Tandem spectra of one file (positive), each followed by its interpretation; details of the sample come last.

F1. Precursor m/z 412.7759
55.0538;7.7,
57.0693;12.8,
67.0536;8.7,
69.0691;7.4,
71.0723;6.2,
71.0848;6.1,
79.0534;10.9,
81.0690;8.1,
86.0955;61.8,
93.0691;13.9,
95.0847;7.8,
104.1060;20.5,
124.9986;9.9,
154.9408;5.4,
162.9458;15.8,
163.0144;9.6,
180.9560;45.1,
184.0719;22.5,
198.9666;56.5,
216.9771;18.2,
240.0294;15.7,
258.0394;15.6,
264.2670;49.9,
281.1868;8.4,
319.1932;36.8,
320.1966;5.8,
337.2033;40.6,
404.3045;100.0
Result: Small ions: 104.1060 C5H14NO+, 95.0847 C7H11+, 93.0691 C7H9+, 86.0955 C5H12N+, 81.0690 C6H9+, 79.0534 C6H7+, 71.0848 C5H11+, 69.0691 C5H9+, 67.0536 C5H7+, 57.0693 C4H9+, 55.0538 C4H7+. No confident formula. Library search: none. RT 933 s.

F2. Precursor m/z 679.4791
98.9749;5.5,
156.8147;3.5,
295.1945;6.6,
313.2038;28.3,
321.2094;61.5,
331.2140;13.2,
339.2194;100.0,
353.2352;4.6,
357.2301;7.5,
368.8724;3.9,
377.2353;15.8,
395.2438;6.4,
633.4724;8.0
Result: Candidate ion formulas, none certain: C36H73O7P2+ (87% of fragment height). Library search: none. RT 933 s.

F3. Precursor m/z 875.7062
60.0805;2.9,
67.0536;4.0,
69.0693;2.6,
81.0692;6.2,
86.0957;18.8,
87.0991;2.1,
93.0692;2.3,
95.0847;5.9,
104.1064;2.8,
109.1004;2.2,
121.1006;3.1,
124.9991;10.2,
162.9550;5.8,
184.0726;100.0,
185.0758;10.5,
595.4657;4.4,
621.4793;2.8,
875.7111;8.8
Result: Small ions: 95.0847 C7H11+, 86.0957 C5H12N+, 81.0692 C6H9+. No confident formula. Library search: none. RT 933 s.

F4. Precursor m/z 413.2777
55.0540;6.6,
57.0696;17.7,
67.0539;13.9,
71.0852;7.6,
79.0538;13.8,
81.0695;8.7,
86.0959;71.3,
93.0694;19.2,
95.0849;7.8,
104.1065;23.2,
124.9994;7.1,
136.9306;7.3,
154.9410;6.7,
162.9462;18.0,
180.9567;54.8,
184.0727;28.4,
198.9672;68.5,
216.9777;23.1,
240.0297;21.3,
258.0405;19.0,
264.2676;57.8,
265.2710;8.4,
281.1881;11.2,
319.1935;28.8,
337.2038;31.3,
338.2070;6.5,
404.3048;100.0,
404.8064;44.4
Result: Small ions: 104.1065 C5H14NO+, 95.0849 C7H11+, 93.0694 C7H9+, 86.0959 C5H12N+, 81.0695 C6H9+, 79.0538 C6H7+, 71.0852 C5H11+, 67.0539 C5H7+, 57.0696 C4H9+, 55.0540 C4H7+. No confident formula. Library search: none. RT 933 s.

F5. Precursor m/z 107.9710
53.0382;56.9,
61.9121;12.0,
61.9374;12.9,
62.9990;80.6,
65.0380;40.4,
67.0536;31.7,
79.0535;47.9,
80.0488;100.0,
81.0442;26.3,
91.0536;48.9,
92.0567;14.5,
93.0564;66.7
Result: No confident formula. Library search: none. RT 933 s.

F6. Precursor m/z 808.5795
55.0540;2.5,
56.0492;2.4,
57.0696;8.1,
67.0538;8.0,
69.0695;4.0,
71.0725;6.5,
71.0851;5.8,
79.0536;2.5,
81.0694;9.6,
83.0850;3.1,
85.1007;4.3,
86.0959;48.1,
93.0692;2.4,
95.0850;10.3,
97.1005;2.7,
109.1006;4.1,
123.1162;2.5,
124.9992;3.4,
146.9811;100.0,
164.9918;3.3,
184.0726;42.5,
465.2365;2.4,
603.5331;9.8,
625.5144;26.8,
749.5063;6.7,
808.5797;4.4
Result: Likely formula C44H84NO8P ([M+Na]+, ion C44H84NNaO8P+). Likely class: Glycerophospholipids. Confidence 0.74. RT 933 s.
Peak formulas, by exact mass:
m/z 57.0696 C4H9+
m/z 67.0538 C5H7+
m/z 71.0851 C5H11+
m/z 81.0694 C6H9+
m/z 85.1007 C6H13+
m/z 86.0959 C5H12N+
m/z 95.0850 C7H11+
m/z 109.1006 C8H13+
m/z 146.9811 C2H5NaO4P+
m/z 625.5144 C41H69O4+ (C3H15NNaO4P lost)
m/z 808.5797 precursor

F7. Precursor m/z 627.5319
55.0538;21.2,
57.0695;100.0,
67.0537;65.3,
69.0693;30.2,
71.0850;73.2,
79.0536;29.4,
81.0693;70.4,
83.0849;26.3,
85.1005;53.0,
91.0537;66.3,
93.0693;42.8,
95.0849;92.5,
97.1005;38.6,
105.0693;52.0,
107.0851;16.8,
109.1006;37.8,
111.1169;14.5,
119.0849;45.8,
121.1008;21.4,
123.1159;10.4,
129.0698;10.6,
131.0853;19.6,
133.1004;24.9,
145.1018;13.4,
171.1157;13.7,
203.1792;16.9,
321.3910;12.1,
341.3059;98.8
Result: Tentative composition C41H71O4+. Confidence 0.51. RT 934 s.
Peak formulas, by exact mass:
m/z 55.0538 C4H7+
m/z 57.0695 C4H9+
m/z 67.0537 C5H7+
m/z 69.0693 C5H9+
m/z 71.0850 C5H11+
m/z 79.0536 C6H7+
m/z 81.0693 C6H9+
m/z 83.0849 C6H11+
m/z 85.1005 C6H13+
m/z 91.0537 C7H7+
m/z 93.0693 C7H9+
m/z 95.0849 C7H11+
m/z 97.1005 C7H13+
m/z 105.0693 C8H9+
m/z 107.0851 C8H11+
m/z 109.1006 C8H13+
m/z 111.1169 C8H15+
m/z 119.0849 C9H11+
m/z 121.1008 C9H13+
m/z 123.1159 C9H15+
m/z 129.0698 C10H9+
m/z 131.0853 C10H11+
m/z 133.1004 C10H13+
m/z 171.1157 C13H15+

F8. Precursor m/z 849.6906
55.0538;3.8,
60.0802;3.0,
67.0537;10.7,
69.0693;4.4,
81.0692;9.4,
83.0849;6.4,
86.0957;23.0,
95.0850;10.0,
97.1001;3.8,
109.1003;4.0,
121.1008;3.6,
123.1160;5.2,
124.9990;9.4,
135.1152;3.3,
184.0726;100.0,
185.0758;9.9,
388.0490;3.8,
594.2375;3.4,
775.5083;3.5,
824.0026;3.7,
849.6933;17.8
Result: Small ions: 123.1160 C9H15+, 95.0850 C7H11+, 86.0957 C5H12N+, 83.0849 C6H11+, 81.0692 C6H9+, 67.0537 C5H7+. No confident formula. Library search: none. RT 934 s.

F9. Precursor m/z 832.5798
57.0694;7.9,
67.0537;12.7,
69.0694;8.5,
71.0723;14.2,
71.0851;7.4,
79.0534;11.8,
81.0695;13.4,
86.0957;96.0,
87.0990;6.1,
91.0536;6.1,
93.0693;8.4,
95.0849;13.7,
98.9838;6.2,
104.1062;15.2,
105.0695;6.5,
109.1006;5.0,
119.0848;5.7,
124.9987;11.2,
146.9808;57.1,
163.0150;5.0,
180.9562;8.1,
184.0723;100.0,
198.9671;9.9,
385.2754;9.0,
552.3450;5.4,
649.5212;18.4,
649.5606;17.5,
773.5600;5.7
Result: Tentative composition C46H84NNaO8P+. Likely class: Glycerophospholipids. Confidence 0.57. RT 934 s.
Peak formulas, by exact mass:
m/z 57.0694 C4H9+
m/z 67.0537 C5H7+
m/z 69.0694 C5H9+
m/z 71.0851 C5H11+
m/z 79.0534 C6H7+
m/z 81.0695 C6H9+
m/z 86.0957 C5H12N+
m/z 91.0536 C7H7+
m/z 93.0693 C7H9+
m/z 95.0849 C7H11+
m/z 104.1062 C5H14NO+
m/z 105.0695 C8H9+
m/z 109.1006 C8H13+
m/z 119.0848 C9H11+
m/z 146.9808 C2H5NaO4P+
m/z 649.5606 C39H79NaO3P+ (C7H5NO5 lost)

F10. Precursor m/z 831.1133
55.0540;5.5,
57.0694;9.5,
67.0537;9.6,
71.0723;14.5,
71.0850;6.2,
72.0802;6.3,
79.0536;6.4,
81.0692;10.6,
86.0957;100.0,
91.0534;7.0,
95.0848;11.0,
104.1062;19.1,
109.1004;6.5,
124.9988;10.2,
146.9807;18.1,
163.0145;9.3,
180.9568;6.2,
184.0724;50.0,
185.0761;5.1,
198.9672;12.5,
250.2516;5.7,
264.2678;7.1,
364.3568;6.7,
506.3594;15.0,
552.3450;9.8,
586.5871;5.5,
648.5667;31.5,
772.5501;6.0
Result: Small ions: 109.1004 C8H13+, 104.1062 C5H14NO+, 95.0848 C7H11+, 91.0534 C7H7+, 86.0957 C5H12N+, 81.0692 C6H9+, 79.0536 C6H7+, 72.0802 C4H10N+, 71.0850 C5H11+, 67.0537 C5H7+, 57.0694 C4H9+, 55.0540 C4H7+. No confident formula. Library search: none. RT 934 s.

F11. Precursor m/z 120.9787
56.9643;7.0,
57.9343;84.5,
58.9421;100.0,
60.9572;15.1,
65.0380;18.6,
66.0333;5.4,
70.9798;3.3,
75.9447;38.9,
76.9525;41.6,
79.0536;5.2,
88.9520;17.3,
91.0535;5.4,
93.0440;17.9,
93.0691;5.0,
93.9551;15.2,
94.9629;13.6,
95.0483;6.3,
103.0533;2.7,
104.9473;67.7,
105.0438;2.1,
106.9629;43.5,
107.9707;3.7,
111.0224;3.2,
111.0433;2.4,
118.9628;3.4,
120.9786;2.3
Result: Likely inorganic or metal-containing ion. Confidence 0.80. RT 935 s.

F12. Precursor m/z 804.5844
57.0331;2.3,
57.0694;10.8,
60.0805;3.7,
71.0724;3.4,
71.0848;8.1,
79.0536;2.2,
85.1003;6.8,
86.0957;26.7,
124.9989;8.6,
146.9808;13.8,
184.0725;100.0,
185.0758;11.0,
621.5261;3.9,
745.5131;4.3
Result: Tentative composition C45H84NNaO7P+. Another ion of the same compound would help confirm this. Confidence 0.82. RT 935 s.
Peak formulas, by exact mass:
m/z 57.0694 C4H9+
m/z 71.0848 C5H11+
m/z 85.1003 C6H13+
m/z 86.0957 C5H12N+
m/z 146.9808 C2H5NaO4P+

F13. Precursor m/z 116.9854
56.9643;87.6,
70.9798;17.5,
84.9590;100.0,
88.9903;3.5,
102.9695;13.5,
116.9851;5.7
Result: Likely inorganic or metal-containing ion. Confidence 0.80. RT 935 s.

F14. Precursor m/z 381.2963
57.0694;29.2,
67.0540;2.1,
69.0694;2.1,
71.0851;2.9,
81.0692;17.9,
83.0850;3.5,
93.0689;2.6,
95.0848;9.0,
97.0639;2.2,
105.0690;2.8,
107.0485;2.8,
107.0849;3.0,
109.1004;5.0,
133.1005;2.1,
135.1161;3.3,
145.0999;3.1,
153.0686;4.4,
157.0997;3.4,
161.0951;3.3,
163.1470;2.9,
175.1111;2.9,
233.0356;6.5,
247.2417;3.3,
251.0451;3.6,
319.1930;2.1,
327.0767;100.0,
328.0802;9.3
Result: Ion formula C21H42NaO4+; adduct and structure open. Another ion of the same compound would help confirm this. Some main peaks are unassigned, so the spectrum may be mixed. RT 936 s.

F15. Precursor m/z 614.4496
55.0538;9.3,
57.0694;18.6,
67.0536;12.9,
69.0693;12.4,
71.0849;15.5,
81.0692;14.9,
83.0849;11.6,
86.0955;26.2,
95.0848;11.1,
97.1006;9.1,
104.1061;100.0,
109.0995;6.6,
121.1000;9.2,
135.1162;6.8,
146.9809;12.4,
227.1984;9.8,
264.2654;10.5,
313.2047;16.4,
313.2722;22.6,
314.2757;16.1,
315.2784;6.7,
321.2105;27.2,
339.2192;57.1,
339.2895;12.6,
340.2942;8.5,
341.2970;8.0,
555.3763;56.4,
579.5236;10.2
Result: Likely formula C32H66NO6P ([M+Na]+, ion C32H66NNaO6P+). Likely class: Glycerophospholipids. Confidence 0.77. RT 936 s.
Peak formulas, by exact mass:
m/z 55.0538 C4H7+
m/z 57.0694 C4H9+
m/z 67.0536 C5H7+
m/z 69.0693 C5H9+
m/z 71.0849 C5H11+
m/z 81.0692 C6H9+
m/z 83.0849 C6H11+
m/z 86.0955 C5H12N+
m/z 95.0848 C7H11+
m/z 97.1006 C7H13+
m/z 104.1061 C5H14NO+
m/z 109.0995 C8H13+
m/z 121.1000 C9H13+
m/z 135.1162 C10H15+
m/z 146.9809 C2H5NaO4P+
m/z 227.1984 C14H27O2+
m/z 313.2722 C19H37O3+

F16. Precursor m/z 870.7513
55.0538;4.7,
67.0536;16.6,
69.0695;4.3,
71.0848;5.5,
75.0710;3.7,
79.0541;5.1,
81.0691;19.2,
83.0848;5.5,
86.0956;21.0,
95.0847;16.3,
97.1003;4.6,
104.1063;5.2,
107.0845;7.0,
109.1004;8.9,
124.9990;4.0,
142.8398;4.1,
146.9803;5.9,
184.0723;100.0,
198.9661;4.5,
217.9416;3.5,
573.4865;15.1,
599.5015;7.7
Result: Small ions: 109.1004 C8H13+, 107.0845 C8H11+, 104.1063 C5H14NO+, 95.0847 C7H11+, 86.0956 C5H12N+, 83.0848 C6H11+, 81.0691 C6H9+, 79.0541 C6H7+, 71.0848 C5H11+, 67.0536 C5H7+. No confident formula. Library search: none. RT 936 s.

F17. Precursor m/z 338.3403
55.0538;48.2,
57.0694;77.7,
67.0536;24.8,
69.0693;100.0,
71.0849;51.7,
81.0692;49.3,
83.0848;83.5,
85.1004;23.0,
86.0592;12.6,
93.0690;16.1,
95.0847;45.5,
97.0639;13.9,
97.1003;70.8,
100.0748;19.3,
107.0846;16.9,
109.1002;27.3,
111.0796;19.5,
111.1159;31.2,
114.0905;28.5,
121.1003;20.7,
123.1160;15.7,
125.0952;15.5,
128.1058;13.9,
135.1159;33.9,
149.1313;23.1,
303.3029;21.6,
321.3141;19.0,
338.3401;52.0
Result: Likely formula C22H43NO ([M+H]+, ion C22H44NO+). Likely class: Fatty Acyls. Confidence 0.93. RT 936 s.
Peak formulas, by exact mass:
m/z 55.0538 C4H7+
m/z 57.0694 C4H9+
m/z 67.0536 C5H7+
m/z 69.0693 C5H9+
m/z 71.0849 C5H11+
m/z 81.0692 C6H9+
m/z 83.0848 C6H11+
m/z 85.1004 C6H13+
m/z 86.0592 C4H8NO+
m/z 93.0690 C7H9+
m/z 95.0847 C7H11+
m/z 97.0639 C6H9O+
m/z 97.1003 C7H13+
m/z 100.0748 C5H10NO+
m/z 107.0846 C8H11+
m/z 109.1002 C8H13+
m/z 111.0796 C7H11O+
m/z 111.1159 C8H15+
m/z 114.0905 C6H12NO+
m/z 121.1003 C9H13+
m/z 123.1160 C9H15+
m/z 125.0952 C8H13O+
m/z 128.1058 C7H14NO+
m/z 135.1159 C10H15+
m/z 149.1313 C11H17+ (C11H27NO lost)
m/z 303.3029 C22H39+ (H2O + NH3 lost)
m/z 338.3401 precursor

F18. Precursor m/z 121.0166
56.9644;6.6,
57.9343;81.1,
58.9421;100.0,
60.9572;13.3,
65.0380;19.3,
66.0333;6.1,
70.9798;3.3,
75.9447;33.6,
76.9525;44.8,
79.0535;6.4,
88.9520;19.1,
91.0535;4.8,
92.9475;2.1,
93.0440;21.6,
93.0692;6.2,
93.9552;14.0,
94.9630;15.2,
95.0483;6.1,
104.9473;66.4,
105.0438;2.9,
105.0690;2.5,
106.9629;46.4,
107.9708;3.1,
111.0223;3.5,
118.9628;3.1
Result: Likely inorganic or metal-containing ion. Confidence 0.80. RT 937 s.

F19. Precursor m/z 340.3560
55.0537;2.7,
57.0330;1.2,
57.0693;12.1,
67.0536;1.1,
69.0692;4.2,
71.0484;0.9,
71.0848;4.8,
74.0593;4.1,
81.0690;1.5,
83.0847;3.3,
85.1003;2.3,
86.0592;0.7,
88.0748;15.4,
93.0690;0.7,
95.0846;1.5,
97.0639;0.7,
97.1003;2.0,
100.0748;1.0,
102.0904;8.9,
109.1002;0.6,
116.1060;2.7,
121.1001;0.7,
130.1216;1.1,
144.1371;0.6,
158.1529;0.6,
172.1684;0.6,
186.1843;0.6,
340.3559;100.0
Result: [M+H]+ of C22H45NO; a weak lead is Docosanamide, CCCCCCCCCCCCCCCCCCCCCC(N)=O or something close to it. Likely class: Fatty Acyls. Confidence 0.64. RT 937 s.
Structure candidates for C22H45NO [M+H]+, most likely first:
Docosanamide, CCCCCCCCCCCCCCCCCCCCCC(N)=O: 0.64
other: 0.36
Peak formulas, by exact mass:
m/z 55.0537 C4H7+
m/z 57.0330 C3H5O+
m/z 57.0693 C4H9+
m/z 67.0536 C5H7+
m/z 69.0692 C5H9+
m/z 71.0484 C4H7O+
m/z 71.0848 C5H11+
m/z 74.0593 C3H8NO+
m/z 81.0690 C6H9+
m/z 83.0847 C6H11+
m/z 85.1003 C6H13+
m/z 86.0592 C4H8NO+
m/z 88.0748 C4H10NO+
m/z 93.0690 C7H9+
m/z 95.0846 C7H11+
m/z 97.0639 C6H9O+
m/z 97.1003 C7H13+
m/z 100.0748 C5H10NO+
m/z 102.0904 C5H12NO+
m/z 116.1060 C6H14NO+
m/z 121.1001 C9H13+
m/z 130.1216 C7H16NO+
m/z 144.1371 C8H18NO+ (C14H28 lost)
m/z 340.3559 precursor

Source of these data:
Source: Homo sapiens
Instrument: Orbitrap Fusion Lumos
Study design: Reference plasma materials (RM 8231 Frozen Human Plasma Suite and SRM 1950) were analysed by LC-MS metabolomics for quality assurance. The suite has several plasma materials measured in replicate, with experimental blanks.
Extract: cold ethanol protein precipitation
Material: plasma (NIST RM 8231 suite)
Group: suite 1 material B
Method: C18 HSS T3, positive mode
Data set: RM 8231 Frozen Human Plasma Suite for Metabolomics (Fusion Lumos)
